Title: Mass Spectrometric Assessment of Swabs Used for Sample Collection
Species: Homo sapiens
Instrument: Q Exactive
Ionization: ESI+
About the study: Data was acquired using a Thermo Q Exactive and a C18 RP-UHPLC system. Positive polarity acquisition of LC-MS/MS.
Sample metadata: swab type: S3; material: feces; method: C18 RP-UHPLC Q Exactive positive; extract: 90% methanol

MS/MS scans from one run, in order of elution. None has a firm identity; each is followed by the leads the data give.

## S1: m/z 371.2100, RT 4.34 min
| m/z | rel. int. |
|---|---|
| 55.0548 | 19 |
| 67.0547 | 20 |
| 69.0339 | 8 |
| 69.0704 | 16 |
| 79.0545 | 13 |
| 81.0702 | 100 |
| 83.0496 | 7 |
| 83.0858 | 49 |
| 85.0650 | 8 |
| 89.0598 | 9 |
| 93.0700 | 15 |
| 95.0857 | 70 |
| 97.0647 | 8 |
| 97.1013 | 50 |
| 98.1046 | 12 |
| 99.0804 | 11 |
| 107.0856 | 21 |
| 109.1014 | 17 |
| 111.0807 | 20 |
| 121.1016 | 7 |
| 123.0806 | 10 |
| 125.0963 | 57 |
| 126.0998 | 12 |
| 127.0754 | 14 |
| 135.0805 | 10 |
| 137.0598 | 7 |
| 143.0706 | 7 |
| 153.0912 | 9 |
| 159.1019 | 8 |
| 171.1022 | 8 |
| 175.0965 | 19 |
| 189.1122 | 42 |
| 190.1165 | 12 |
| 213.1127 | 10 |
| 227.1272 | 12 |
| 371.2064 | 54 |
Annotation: Small ions: 171.1022 C9H15O3+, 159.1019 C8H15O3+, 143.0706 C7H11O3+, 135.0805 C9H11O+, 127.0754 C7H11O2+, 123.0806 C8H11O+, 111.0807 C7H11O+, 109.1014 C8H13+, 107.0856 C8H11+, 99.0804 C6H11O+, 97.1013 C7H13+, 97.0647 C6H9O+, 95.0857 C7H11+, 93.0700 C7H9+, 89.0598 C4H9O2+, 85.0650 C5H9O+, 83.0858 C6H11+, 83.0496 C5H7O+, 81.0702 C6H9+, 79.0545 C6H7+, 69.0704 C5H9+, 69.0339 C4H5O+, 67.0547 C5H7+, 55.0548 C4H7+. Candidate ion formulas, none certain: C18H32N2O4P+ (90% of fragment height). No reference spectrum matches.

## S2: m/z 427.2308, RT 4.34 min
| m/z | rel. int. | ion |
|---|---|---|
| 55.0548 | 4 | C4H7+ |
| 59.0496 | 2 | C3H7O+ |
| 67.0547 | 4 | C5H7+ |
| 69.0701 | 1 | C5H9+ |
| 79.0545 | 3 | C6H7+ |
| 81.0703 | 3 | C6H9+ |
| 83.0858 | 5 | C6H11+ |
| 93.0701 | 2 | C7H9+ |
| 95.0857 | 3 | C7H11+ |
| 97.1013 | 15 | C7H13+ |
| 99.0443 | 2 | C5H7O2+ |
| 107.0856 | 7 | C8H11+ |
| 109.0648 | 2 | C7H9O+ |
| 109.1013 | 4 | C8H13+ |
| 111.0808 | 2 | C7H11O+ |
| 119.0858 | 2 | C9H11+ |
| 121.1016 | 2 |  |
| 123.0442 | 4 | C7H7O2+ |
| 125.0963 | 16 |  |
| 135.0807 | 2 | C9H11O+ |
| 137.0958 | 2 | C9H13O+ |
| 143.1072 | 2 | C8H15O2+ |
| 153.0910 | 2 | C9H13O2+ |
| 165.0913 | 2 | C10H13O2+ |
| 171.1017 | 3 | C9H15O3+ |
| 173.1169 | 2 | C9H17O3+ |
| 183.1001 | 4 | C8H16NaO3+ |
| 189.1124 | 12 | C9H17O4+ |
| 211.0945 | 21 | C9H16NaO4+ |
| 217.1438 | 8 | C11H21O4+ |
| 227.1279 | 2 | C12H19O4+ |
| 239.1259 | 6 | C11H20NaO4+ |
| 245.1382 | 2 | C12H21O5+ |
| 267.1203 | 9 | C12H20NaO5+ |
| 275.1297 | 2 |  |
| 427.2306 | 100 | C20H36NaO8+ (precursor) |
Annotation: Tentative composition C20H36NaO8+.

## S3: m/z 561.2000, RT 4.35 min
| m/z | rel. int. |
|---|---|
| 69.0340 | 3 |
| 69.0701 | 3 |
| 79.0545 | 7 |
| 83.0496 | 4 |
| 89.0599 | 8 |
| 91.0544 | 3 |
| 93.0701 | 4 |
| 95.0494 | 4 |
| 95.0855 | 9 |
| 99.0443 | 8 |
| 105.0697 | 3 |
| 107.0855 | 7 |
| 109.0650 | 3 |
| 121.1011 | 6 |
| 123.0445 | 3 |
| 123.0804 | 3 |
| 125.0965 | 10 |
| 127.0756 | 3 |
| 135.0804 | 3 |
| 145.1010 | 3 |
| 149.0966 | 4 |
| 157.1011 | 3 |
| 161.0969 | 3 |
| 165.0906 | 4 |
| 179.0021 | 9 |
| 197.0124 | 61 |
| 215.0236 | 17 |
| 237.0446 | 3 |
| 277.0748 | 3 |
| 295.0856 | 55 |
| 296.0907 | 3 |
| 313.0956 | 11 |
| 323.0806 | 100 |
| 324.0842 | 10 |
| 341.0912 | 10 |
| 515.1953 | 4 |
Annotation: Small ions: 107.0855 C8H11+, 99.0443 C5H7O2+, 95.0855 C7H11+, 89.0599 C4H9O2+, 79.0545 C6H7+. Formula: undetermined. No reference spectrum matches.

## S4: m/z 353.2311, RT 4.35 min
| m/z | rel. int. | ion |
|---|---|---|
| 67.0547 | 2 | C5H7+ |
| 71.0494 | 3 | C4H7O+ |
| 81.0703 | 4 | C6H9+ |
| 93.0700 | 4 | C7H9+ |
| 95.0491 | 3 | C6H7O+ |
| 95.0856 | 5 | C7H11+ |
| 97.0650 | 3 | C6H9O+ |
| 97.1012 | 2 | C7H13+ |
| 99.0442 | 3 | C5H7O2+ |
| 99.0807 | 3 | C6H11O+ |
| 107.0854 | 4 | C8H11+ |
| 109.0649 | 3 | C7H9O+ |
| 109.1014 | 4 | C8H13+ |
| 111.0807 | 3 | C7H11O+ |
| 119.0859 | 4 | C9H11+ |
| 121.1018 | 4 |  |
| 123.0807 | 5 | C8H11O+ |
| 125.0595 | 4 | C7H9O2+ |
| 125.0961 | 4 |  |
| 127.1120 | 3 | C8H15O+ |
| 133.1013 | 2 |  |
| 135.0809 | 3 | C9H11O+ |
| 139.0756 | 2 | C8H11O2+ |
| 149.0961 | 3 | C10H13O+ |
| 151.1116 | 3 | C10H15O+ |
| 163.0752 | 3 | C10H11O2+ |
| 163.1120 | 4 | C11H15O+ |
| 165.0912 | 4 | C10H13O2+ |
| 167.0705 | 3 | C9H11O3+ |
| 167.1067 | 3 | C10H15O2+ |
| 183.1021 | 3 | C10H15O3+ |
| 209.1176 | 17 | C12H17O3+ |
| 235.0914 | 7 |  |
| 335.1865 | 3 |  |
| 336.2177 | 5 |  |
| 353.2306 | 100 | C20H33O5+ (precursor) |
Annotation: Tentative composition C20H33O5+. This spectrum alone may not be enough to confirm it. (p = 0.64)

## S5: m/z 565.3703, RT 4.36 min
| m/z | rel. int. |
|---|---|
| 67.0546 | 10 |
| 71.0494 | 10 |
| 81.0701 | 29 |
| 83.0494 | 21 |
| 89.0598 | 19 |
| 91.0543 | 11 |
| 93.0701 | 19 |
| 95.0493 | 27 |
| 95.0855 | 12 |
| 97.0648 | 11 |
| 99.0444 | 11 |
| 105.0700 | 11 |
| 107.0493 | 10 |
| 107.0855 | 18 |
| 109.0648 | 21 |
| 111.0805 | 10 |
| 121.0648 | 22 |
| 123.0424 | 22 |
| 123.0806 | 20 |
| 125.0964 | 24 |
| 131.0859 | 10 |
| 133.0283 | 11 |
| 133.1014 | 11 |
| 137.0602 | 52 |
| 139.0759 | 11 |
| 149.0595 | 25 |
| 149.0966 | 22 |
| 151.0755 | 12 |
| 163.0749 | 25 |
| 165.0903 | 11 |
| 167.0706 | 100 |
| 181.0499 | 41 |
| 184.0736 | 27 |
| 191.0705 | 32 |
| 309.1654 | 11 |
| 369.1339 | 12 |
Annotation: Small ions: 149.0966 C10H13O+, 139.0759 C8H11O2+, 137.0602 C8H9O2+, 131.0859 C10H11+, 123.0806 C8H11O+, 121.0648 C8H9O+, 111.0805 C7H11O+, 109.0648 C7H9O+, 107.0855 C8H11+, 107.0493 C7H7O+, 105.0700 C8H9+, 99.0444 C5H7O2+, 97.0648 C6H9O+, 95.0855 C7H11+, 95.0493 C6H7O+, 93.0701 C7H9+, 91.0543 C7H7+, 89.0598 C4H9O2+, 83.0494 C5H7O+, 81.0701 C6H9+, 71.0494 C4H7O+, 67.0546 C5H7+. Often a marker: 89.0598 (polyethylene glycol unit); isomers are possible. Candidate ion formulas, none certain: C30H54NaO8+ (100% of fragment height). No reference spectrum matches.

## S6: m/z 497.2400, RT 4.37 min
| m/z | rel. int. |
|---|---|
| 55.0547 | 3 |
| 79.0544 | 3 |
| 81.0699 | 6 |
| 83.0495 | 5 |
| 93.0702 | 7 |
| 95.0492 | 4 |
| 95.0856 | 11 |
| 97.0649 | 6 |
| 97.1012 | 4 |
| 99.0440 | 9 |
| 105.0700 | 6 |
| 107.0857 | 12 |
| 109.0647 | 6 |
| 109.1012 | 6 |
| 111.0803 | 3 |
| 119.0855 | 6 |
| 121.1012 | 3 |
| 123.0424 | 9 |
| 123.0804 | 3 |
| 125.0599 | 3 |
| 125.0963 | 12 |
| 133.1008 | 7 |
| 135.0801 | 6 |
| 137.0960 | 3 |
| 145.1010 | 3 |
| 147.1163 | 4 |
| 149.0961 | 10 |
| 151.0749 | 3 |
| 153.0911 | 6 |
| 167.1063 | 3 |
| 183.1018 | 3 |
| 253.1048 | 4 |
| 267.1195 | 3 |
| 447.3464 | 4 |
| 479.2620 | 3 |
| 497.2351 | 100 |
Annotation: Small ions: 149.0961 C10H13O+, 147.1163 C11H15+, 145.1010 C11H13+, 137.0960 C9H13O+, 125.0599 C7H9O2+, 123.0804 C8H11O+, 119.0855 C9H11+, 111.0803 C7H11O+, 109.1012 C8H13+, 109.0647 C7H9O+, 107.0857 C8H11+, 105.0700 C8H9+, 99.0440 C5H7O2+, 97.1012 C7H13+, 97.0649 C6H9O+, 95.0856 C7H11+, 95.0492 C6H7O+, 93.0702 C7H9+, 83.0495 C5H7O+, 81.0699 C6H9+, 79.0544 C6H7+, 55.0547 C4H7+. Formula: undetermined. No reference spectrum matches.

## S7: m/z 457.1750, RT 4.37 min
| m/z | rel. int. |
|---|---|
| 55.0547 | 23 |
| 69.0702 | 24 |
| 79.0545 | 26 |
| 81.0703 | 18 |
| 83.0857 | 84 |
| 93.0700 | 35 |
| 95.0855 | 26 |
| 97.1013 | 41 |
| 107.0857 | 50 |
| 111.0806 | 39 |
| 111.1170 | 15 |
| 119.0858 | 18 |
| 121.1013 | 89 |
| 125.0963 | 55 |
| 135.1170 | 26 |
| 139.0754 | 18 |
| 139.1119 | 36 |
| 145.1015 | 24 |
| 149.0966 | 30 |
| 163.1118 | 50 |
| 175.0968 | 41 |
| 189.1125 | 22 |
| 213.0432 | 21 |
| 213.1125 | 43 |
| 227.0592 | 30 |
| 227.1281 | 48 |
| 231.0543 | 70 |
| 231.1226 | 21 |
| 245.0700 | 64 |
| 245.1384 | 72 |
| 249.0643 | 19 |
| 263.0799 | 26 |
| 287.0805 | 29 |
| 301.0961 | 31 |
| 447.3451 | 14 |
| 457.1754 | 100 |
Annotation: Small ions: 163.1118 C11H15O+, 149.0966 C10H13O+, 145.1015 C11H13+, 139.1119 C9H15O+, 135.1170 C10H15+, 119.0858 C9H11+, 111.1170 C8H15+, 111.0806 C7H11O+, 107.0857 C8H11+, 97.1013 C7H13+, 95.0855 C7H11+, 93.0700 C7H9+, 83.0857 C6H11+, 81.0703 C6H9+, 79.0545 C6H7+, 69.0702 C5H9+, 55.0547 C4H7+. Candidate ion formulas, none certain: C19H29N4O7S+ (100% of fragment height). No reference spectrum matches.

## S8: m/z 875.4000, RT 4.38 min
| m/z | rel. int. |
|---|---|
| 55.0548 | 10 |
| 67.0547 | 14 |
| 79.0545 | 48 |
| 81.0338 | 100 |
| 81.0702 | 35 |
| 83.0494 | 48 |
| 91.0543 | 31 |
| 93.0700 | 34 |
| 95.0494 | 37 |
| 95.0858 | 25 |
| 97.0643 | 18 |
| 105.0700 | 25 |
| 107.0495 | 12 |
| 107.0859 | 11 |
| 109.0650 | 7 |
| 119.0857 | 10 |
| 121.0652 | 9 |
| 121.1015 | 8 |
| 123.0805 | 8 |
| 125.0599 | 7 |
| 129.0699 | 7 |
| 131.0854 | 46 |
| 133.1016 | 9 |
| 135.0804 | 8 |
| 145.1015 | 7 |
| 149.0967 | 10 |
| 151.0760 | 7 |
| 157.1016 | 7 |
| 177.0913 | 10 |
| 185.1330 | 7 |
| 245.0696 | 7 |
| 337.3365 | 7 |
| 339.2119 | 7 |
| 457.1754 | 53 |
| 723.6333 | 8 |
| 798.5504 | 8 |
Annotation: Small ions: 157.1016 C12H13+, 151.0760 C9H11O2+, 149.0967 C10H13O+, 145.1015 C11H13+, 135.0804 C9H11O+, 131.0854 C10H11+, 129.0699 C10H9+, 125.0599 C7H9O2+, 123.0805 C8H11O+, 121.0652 C8H9O+, 119.0857 C9H11+, 109.0650 C7H9O+, 107.0859 C8H11+, 107.0495 C7H7O+, 105.0700 C8H9+, 95.0858 C7H11+, 95.0494 C6H7O+, 93.0700 C7H9+, 91.0543 C7H7+, 83.0494 C5H7O+, 81.0702 C6H9+, 81.0338 C5H5O+, 79.0545 C6H7+, 67.0547 C5H7+, 55.0548 C4H7+. Often a marker: 91.0543 (benzyl or tropylium); isomers are possible. Formula: undetermined. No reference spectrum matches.

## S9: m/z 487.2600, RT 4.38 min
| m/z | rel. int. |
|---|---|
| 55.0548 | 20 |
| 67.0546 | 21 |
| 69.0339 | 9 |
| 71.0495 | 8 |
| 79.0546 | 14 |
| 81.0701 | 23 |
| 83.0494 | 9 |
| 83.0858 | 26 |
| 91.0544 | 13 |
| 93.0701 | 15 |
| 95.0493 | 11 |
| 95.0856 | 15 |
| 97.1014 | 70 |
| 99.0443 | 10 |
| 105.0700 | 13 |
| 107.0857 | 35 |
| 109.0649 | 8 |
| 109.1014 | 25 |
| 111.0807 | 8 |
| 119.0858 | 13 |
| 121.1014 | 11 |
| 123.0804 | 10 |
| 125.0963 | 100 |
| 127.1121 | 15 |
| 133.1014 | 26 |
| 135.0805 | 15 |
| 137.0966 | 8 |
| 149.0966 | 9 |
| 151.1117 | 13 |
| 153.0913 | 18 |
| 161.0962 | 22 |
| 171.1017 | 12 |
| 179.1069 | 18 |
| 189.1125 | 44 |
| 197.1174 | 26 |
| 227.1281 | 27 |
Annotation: Small ions: 171.1017 C9H15O3+, 151.1117 C10H15O+, 149.0966 C10H13O+, 137.0966 C9H13O+, 135.0805 C9H11O+, 127.1121 C8H15O+, 123.0804 C8H11O+, 119.0858 C9H11+, 111.0807 C7H11O+, 109.1014 C8H13+, 109.0649 C7H9O+, 107.0857 C8H11+, 105.0700 C8H9+, 99.0443 C5H7O2+, 97.1014 C7H13+, 95.0856 C7H11+, 95.0493 C6H7O+, 93.0701 C7H9+, 91.0544 C7H7+, 83.0858 C6H11+, 83.0494 C5H7O+, 81.0701 C6H9+, 79.0546 C6H7+, 71.0495 C4H7O+, 69.0339 C4H5O+, 67.0546 C5H7+, 55.0548 C4H7+. Candidate ion formulas, none certain: C28H40O5P+ (100% of fragment height). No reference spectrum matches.

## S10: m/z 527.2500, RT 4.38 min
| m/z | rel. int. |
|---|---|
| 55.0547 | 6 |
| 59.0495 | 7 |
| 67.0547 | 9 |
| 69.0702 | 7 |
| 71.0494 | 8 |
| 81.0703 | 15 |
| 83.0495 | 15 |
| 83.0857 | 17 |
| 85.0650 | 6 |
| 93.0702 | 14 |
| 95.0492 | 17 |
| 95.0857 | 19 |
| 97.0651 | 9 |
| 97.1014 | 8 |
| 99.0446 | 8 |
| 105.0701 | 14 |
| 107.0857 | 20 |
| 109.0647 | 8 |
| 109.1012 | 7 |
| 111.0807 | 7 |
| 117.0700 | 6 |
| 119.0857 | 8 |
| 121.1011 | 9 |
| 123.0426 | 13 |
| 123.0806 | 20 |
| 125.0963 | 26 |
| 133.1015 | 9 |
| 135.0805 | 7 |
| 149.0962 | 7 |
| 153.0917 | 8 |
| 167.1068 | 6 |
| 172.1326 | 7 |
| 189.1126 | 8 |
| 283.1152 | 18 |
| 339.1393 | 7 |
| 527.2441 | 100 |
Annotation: Small ions: 153.0917 C9H13O2+, 149.0962 C10H13O+, 135.0805 C9H11O+, 123.0806 C8H11O+, 119.0857 C9H11+, 117.0700 C9H9+, 111.0807 C7H11O+, 109.1012 C8H13+, 109.0647 C7H9O+, 107.0857 C8H11+, 105.0701 C8H9+, 99.0446 C5H7O2+, 97.1014 C7H13+, 97.0651 C6H9O+, 95.0857 C7H11+, 95.0492 C6H7O+, 93.0702 C7H9+, 85.0650 C5H9O+, 83.0857 C6H11+, 83.0495 C5H7O+, 81.0703 C6H9+, 71.0494 C4H7O+, 69.0702 C5H9+, 67.0547 C5H7+, 59.0495 C3H7O+, 55.0547 C4H7+. Candidate ion formulas, none certain: C27H35N4O7+ (94% of fragment height). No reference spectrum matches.

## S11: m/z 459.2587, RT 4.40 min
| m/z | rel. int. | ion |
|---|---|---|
| 55.0548 | 6 | C4H7+ |
| 67.0547 | 7 | C5H7+ |
| 69.0340 | 5 | C4H5O+ |
| 79.0545 | 5 | C6H7+ |
| 81.0701 | 8 | C6H9+ |
| 83.0857 | 11 | C6H11+ |
| 91.0542 | 6 | C7H7+ |
| 93.0701 | 7 | C7H9+ |
| 95.0857 | 6 | C7H11+ |
| 97.1013 | 19 | C7H13+ |
| 99.0441 | 6 | C5H7O2+ |
| 105.0701 | 7 | C8H9+ |
| 107.0857 | 16 | C8H11+ |
| 109.0645 | 5 | C7H9O+ |
| 109.1014 | 13 | C8H13+ |
| 119.0854 | 6 | C9H11+ |
| 125.0962 | 23 |  |
| 133.1013 | 27 |  |
| 137.0962 | 5 | C9H13O+ |
| 149.0966 | 4 | C10H13O+ |
| 151.1120 | 14 | C10H15O+ |
| 161.0964 | 7 | C11H13O+ |
| 179.1069 | 9 | C11H15O2+ |
| 189.1125 | 13 | C9H17O4+ |
| 215.0371 | 8 |  |
| 215.1273 | 7 | C11H19O4+ |
| 217.1432 | 7 | C11H21O4+ |
| 227.1274 | 10 | C12H19O4+ |
| 233.0473 | 6 |  |
| 243.0316 | 7 |  |
| 261.0422 | 100 |  |
| 262.0457 | 7 |  |
| 269.0475 | 5 |  |
| 287.0585 | 5 |  |
| 299.0572 | 15 |  |
| 317.0685 | 15 |  |
Annotation: Tentative composition C23H39O9+. This scan alone may not settle the call. (p = 0.81)

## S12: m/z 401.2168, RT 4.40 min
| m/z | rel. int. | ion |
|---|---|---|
| 55.0548 | 33 | C4H7+ |
| 67.0546 | 20 | C5H7+ |
| 69.0703 | 59 | C5H9+ |
| 79.0545 | 21 | C6H7+ |
| 81.0701 | 29 | C6H9+ |
| 83.0857 | 100 | C6H11+ |
| 93.0701 | 18 | C7H9+ |
| 95.0856 | 20 | C7H11+ |
| 97.0649 | 25 | C6H9O+ |
| 97.1013 | 68 | C7H13+ |
| 107.0857 | 26 | C8H11+ |
| 109.1013 | 8 | C8H13+ |
| 111.0806 | 44 | C7H11O+ |
| 121.1014 | 28 |  |
| 125.0601 | 9 | C7H9O2+ |
| 125.0963 | 85 |  |
| 129.0913 | 9 | C7H13O2+ |
| 131.0855 | 9 | C10H11+ |
| 133.1016 | 8 |  |
| 135.0805 | 13 | C9H11O+ |
| 139.0755 | 12 | C8H11O2+ |
| 139.1118 | 35 | C9H15O+ |
| 143.0705 | 58 | C7H11O3+ |
| 153.0911 | 10 | C9H13O2+ |
| 157.0865 | 17 | C8H13O3+ |
| 161.0810 | 11 | C7H13O4+ |
| 167.0707 | 13 | C9H11O3+ |
| 171.1017 | 11 | C9H15O3+ |
| 175.0971 | 48 | C8H15O4+ |
| 189.1125 | 54 | C9H17O4+ |
| 203.1278 | 16 | C10H19O4+ |
| 213.1130 | 20 | C11H17O4+ |
| 227.1270 | 13 | C12H19O4+ |
| 228.1608 | 14 |  |
| 383.2119 | 11 |  |
| 401.2227 | 42 |  |
Annotation: Tentative composition C20H33O8+. (p = 0.70)

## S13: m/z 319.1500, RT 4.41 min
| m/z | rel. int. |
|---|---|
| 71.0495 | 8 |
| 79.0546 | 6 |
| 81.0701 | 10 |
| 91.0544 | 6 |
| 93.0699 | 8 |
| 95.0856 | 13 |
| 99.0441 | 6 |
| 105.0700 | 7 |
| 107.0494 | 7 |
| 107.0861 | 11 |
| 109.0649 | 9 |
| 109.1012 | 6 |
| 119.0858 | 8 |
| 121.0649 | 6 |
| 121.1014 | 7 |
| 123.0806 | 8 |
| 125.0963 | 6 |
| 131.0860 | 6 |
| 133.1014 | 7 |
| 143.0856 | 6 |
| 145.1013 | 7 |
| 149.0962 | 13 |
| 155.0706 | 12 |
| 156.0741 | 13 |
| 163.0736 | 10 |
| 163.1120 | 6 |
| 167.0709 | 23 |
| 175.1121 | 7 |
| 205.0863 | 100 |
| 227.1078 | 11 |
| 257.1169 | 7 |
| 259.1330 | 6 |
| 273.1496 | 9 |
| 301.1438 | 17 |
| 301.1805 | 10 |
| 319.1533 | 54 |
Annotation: Small ions: 167.0709 C9H11O3+, 163.1120 C11H15O+, 155.0706 C8H11O3+, 149.0962 C10H13O+, 145.1013 C11H13+, 143.0856 C11H11+, 131.0860 C10H11+, 123.0806 C8H11O+, 121.0649 C8H9O+, 119.0858 C9H11+, 109.1012 C8H13+, 109.0649 C7H9O+, 107.0861 C8H11+, 107.0494 C7H7O+, 105.0700 C8H9+, 99.0441 C5H7O2+, 95.0856 C7H11+, 93.0699 C7H9+, 91.0544 C7H7+, 81.0701 C6H9+, 79.0546 C6H7+, 71.0495 C4H7O+. Candidate ion formulas, none certain: C13H23N2O7+ (72% of fragment height). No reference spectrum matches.

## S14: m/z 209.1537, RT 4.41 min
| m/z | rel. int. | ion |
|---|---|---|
| 55.0184 | 24 | C3H3O+ |
| 71.0495 | 47 | C4H7O+ |
| 81.0338 | 25 | C5H5O+ |
| 81.0701 | 29 | C6H9+ |
| 91.0544 | 27 | C7H7+ |
| 93.0336 | 33 | C6H5O+ |
| 93.0700 | 53 | C7H9+ |
| 95.0492 | 27 | C6H7O+ |
| 95.0857 | 30 | C7H11+ |
| 97.0650 | 29 | C6H9O+ |
| 99.0442 | 42 | C5H7O2+ |
| 105.0700 | 23 | C8H9+ |
| 106.0415 | 43 | C7H6O+• |
| 107.0857 | 58 | C8H11+ |
| 109.0649 | 27 | C7H9O+ |
| 109.1014 | 21 | C8H13+ |
| 119.0857 | 22 | C9H11+ (loss of C4H10O2) |
| 121.0650 | 71 | C8H9O+ (loss of C5H12O) |
| 121.1013 | 39 |  |
| 123.0806 | 78 | C8H11O+ (loss of C5H10O) |
| 125.0599 | 56 | C7H9O2+ (loss of C6H12) |
| 131.0856 | 38 | C10H11+ (loss of C3H10O2) |
| 133.1013 | 44 |  |
| 135.0806 | 25 | C9H11O+ (loss of C4H10O) |
| 145.1014 | 34 | C11H13+ (loss of C2H8O2) |
| 149.0600 | 100 |  |
| 149.0964 | 47 | C10H13O+ (loss of C3H8O) |
| 149.1328 | 27 | C11H17+ (loss of C2H4O2) |
| 151.1120 | 85 | C10H15O+ (loss of C3H6O) |
| 153.0912 | 26 | C9H13O2+ (loss of C4H8) |
| 163.1120 | 39 | C11H15O+ (loss of C2H6O) |
| 173.1327 | 29 | C13H17+ (loss of 2 H2O) |
| 177.0548 | 53 |  |
| 191.1071 | 34 |  |
| 191.1430 | 30 | C13H19O+ (loss of H2O) |
| 209.1527 | 51 | C13H21O2+ (precursor) |
Annotation: Ion formula C13H21O2+; adduct and structure open. (p = 1.00)

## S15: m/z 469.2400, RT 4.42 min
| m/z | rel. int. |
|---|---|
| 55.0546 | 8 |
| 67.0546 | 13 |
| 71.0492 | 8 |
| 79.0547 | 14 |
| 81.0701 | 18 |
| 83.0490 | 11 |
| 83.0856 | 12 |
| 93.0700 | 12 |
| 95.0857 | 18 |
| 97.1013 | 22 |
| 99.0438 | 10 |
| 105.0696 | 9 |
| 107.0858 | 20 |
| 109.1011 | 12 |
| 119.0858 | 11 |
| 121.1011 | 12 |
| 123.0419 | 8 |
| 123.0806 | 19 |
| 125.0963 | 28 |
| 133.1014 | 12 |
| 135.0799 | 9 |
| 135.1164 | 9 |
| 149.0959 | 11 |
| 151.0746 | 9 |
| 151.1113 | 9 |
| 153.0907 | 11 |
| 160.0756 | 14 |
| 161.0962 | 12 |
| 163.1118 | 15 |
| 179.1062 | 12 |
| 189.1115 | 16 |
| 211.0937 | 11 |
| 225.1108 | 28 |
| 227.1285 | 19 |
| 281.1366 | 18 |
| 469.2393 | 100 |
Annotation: Small ions: 163.1118 C11H15O+, 135.1164 C10H15+, 123.0806 C8H11O+, 119.0858 C9H11+, 109.1011 C8H13+, 107.0858 C8H11+, 105.0696 C8H9+, 97.1013 C7H13+, 95.0857 C7H11+, 93.0700 C7H9+, 83.0856 C6H11+, 83.0490 C5H7O+, 81.0701 C6H9+, 79.0547 C6H7+, 71.0492 C4H7O+, 67.0546 C5H7+, 55.0546 C4H7+. Formula: undetermined. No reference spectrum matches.
